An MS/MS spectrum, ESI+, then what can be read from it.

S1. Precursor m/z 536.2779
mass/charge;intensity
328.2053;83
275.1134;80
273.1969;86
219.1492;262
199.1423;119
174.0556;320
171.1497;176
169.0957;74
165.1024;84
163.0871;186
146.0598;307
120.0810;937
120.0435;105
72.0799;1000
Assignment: Small ions: 171.1497 C9H19N2O+, 120.0810 C8H10N+, 72.0799 C4H10N+. Commonly read as 120.0810 (phenylalanine immonium), though other structures fit. No confident formula. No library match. It comes off at 6.8 min.

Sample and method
Species: Penicillium atrosanguineum
Acquired on: 6545 Q-TOF LC/MS
Study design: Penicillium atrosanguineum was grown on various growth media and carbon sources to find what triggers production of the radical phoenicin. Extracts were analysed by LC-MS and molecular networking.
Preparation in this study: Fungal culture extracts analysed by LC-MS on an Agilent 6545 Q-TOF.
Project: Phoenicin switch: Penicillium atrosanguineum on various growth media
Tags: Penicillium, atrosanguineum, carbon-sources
